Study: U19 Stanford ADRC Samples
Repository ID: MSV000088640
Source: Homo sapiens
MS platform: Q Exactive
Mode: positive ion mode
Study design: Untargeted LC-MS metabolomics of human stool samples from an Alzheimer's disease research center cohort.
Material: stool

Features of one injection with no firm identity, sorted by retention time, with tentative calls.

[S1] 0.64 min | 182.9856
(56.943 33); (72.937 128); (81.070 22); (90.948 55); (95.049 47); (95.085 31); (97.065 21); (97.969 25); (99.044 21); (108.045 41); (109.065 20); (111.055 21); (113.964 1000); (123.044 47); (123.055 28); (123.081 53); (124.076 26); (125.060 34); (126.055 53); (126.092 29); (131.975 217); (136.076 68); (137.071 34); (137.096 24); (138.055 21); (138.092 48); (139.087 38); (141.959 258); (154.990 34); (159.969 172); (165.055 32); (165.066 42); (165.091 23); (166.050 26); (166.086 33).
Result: Reads as inorganic or metal-containing ion.

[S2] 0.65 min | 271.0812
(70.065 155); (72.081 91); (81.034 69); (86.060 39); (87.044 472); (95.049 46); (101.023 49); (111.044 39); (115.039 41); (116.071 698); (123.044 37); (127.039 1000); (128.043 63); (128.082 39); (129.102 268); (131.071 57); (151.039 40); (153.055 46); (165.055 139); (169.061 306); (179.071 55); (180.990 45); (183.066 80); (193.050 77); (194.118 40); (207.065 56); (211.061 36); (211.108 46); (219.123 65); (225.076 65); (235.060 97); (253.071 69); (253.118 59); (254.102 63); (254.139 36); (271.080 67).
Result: Small ions: 169.061 C7H9N2O3+, 131.071 C6H11O3+, 127.039 C6H7O3+, 116.071 C5H10NO2+, 87.044 C4H7O2+, 81.034 C5H5O+, 70.065 C4H8N+. Often a marker: 70.065 (proline immonium); isomers are possible.

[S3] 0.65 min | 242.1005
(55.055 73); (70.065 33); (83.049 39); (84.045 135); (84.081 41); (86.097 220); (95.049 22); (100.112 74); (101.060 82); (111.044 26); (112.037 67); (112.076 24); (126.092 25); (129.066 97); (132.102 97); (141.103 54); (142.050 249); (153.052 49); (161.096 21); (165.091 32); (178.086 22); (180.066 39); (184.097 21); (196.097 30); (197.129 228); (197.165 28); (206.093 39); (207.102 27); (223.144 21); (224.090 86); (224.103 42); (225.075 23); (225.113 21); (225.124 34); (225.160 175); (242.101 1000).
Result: Ion C9H17NNaO5+, likely [M+Na]+ of C9H17NO5; structure open.
Candidates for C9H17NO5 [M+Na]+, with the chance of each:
  pantothenic acid, CC(C)(CO)C(O)C(=O)NCCC(=O)O 0.28
  none of these 0.72
Peaks:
  242.101 = precursor
  224.090 = C9H15NNaO4+ (loss of H2O)
  184.097 = C9H14NO3+ (loss of H3NaO2)
  153.052 = C6H10NaO3+ (loss of C3H7NO2)
  142.050 = C6H8NO3+ (loss of C3H9NaO2)
  132.102 = C6H14NO2+ (loss of C3H3NaO3)
  126.092 = C7H12NO+ (loss of C2H5NaO4)
  112.076 = C6H10NO+ (loss of C3H7NaO4)
  112.037 = C3H7NNaO2+ (loss of C6H10O3)
  111.044 = C6H7O2+ (loss of C3H10NNaO3)
  101.060 = C5H9O2+ (loss of C4H8NNaO3)
  100.112 = C6H14N+ (loss of C3H3NaO5)
  95.049 = C6H7O+ (loss of C3H10NNaO4)
  86.097 = C5H12N+ (loss of C4H5NaO5)
  84.081 = C5H10N+ (loss of C4H7NaO5)
  84.045 = C4H6NO+ (loss of C5H11NaO4)
  83.049 = C5H7O+ (loss of C4H10NNaO4)
  70.065 = C4H8N+ (loss of C5H9NaO5)
  55.055 = C4H7+ (loss of C5H10NNaO5)

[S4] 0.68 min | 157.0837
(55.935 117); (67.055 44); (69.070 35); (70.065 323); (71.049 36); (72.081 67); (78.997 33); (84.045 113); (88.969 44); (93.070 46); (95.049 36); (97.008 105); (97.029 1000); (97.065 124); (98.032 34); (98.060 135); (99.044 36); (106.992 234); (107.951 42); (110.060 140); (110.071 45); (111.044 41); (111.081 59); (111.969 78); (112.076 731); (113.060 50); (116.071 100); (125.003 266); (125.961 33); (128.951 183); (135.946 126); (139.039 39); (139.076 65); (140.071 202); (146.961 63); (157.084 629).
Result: Small ions: 116.071 C5H10NO2+, 113.060 C6H9O2+, 112.076 C6H10NO+, 110.060 C6H8NO+, 98.060 C5H8NO+, 97.029 C5H5O2+, 84.045 C4H6NO+.

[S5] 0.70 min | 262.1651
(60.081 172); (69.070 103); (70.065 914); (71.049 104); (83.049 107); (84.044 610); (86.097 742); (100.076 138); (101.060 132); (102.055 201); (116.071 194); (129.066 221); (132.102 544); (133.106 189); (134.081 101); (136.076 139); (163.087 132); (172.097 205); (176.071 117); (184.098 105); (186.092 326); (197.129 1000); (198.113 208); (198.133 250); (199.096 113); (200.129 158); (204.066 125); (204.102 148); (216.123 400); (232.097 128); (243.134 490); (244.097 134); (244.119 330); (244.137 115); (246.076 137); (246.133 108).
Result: Ion C12H24NO5+, likely [M+H]+ of C12H23NO5; structure open. This scan alone may not settle the call.
Peaks:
  246.133 = C11H20NO5+ (loss of CH4)
  216.123 = C10H18NO4+ (loss of C2H6O)
  200.129 = C10H18NO3+ (loss of C2H6O2)
  199.096 = C10H15O4+ (loss of C2H9NO)
  198.113 = C10H16NO3+ (loss of C2H8O2)
  184.098 = C9H14NO3+ (loss of C3H10O2)
  172.097 = C8H14NO3+ (loss of C4H10O2)
  136.076 = C8H10NO+ (loss of C4H14O4)
  134.081 = C5H12NO3+ (loss of C7H12O2)
  132.102 = C6H14NO2+ (loss of C6H10O3)
  116.071 = C5H10NO2+ (loss of C7H14O3)
  102.055 = C4H8NO2+ (loss of C8H16O3)
  101.060 = C5H9O2+ (loss of C7H15NO3)
  100.076 = C5H10NO+ (loss of C7H14O4)
  86.097 = C5H12N+ (loss of C7H12O5)
  84.044 = C4H6NO+ (loss of C8H18O4)
  83.049 = C5H7O+ (loss of C7H17NO4)
  71.049 = C4H7O+ (loss of C8H17NO4)
  70.065 = C4H8N+ (loss of C8H16O5)
  69.070 = C5H9+ (loss of C7H15NO5)
  60.081 = C3H10N+

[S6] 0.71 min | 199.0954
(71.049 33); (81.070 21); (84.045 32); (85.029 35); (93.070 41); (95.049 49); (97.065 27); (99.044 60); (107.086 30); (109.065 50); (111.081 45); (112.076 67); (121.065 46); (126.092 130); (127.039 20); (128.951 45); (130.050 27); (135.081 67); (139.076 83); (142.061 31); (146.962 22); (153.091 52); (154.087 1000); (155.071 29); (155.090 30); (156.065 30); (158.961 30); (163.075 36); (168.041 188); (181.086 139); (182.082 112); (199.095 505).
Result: Small ions: 154.087 C8H12NO2+, 139.076 C8H11O2+, 135.081 C9H11O+, 126.092 C7H12NO+, 109.065 C7H9O+, 99.044 C5H7O2+.

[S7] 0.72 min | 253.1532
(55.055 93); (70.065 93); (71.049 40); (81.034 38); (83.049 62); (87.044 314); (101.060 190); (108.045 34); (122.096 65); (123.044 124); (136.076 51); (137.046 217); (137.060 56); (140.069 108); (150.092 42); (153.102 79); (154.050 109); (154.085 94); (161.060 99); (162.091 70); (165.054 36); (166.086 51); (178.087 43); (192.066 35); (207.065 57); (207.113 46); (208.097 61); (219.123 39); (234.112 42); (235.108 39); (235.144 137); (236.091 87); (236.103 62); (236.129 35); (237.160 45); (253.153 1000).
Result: Ion C11H22N2NaO3+, likely [M+Na]+ of C11H22N2O3; structure open. Likely class: Carboxylic acids and derivatives. This scan alone may not settle the call.
Peaks:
  253.153 = precursor
  166.086 = C9H12NO2+ (loss of C2H10NNaO)
  162.091 = C10H12NO+ (loss of CH10NNaO2)
  154.085 = C6H13NNaO2+ (loss of C5H9NO)
  153.102 = C8H13N2O+ (loss of C3H9NaO2)
  150.092 = C9H12NO+ (loss of C2H10NNaO2)
  140.069 = C5H11NNaO2+ (loss of C6H11NO)
  137.060 = C8H9O2+ (loss of C3H13N2NaO)
  136.076 = C8H10NO+ (loss of C3H12NNaO2)
  123.044 = C7H7O2+ (loss of C4H15N2NaO)
  122.096 = C8H12N+ (loss of C3H10NNaO3)
  108.045 = C6H6NO+ (loss of C5H16NNaO2)
  101.060 = C5H9O2+ (loss of C6H13N2NaO)
  87.044 = C4H7O2+ (loss of C7H15N2NaO)
  83.049 = C5H7O+ (loss of C6H15N2NaO2)
  81.034 = C5H5O+ (loss of C6H17N2NaO2)
  71.049 = C4H7O+ (loss of C7H15N2NaO2)
  70.065 = C4H8N+ (loss of C7H14NNaO3)
  55.055 = C4H7+ (loss of C7H15N2NaO3)

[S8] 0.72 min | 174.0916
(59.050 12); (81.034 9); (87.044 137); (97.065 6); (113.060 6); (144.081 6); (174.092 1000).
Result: Ion formula C11H12NO+; adduct and structure open. This scan alone may not settle the call.
